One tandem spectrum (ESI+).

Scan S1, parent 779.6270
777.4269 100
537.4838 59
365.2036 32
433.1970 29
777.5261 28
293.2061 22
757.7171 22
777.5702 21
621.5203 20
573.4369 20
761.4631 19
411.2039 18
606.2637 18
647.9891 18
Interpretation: Tentative composition C42H88N2O8P+. Eluted at 18.8 min.

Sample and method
Organism listed for the study: Microbial and fungal isolates from lichen
MS platform: maXis
Sample metadata: material: agar culture extract
Project: Lichen isolates
Accession: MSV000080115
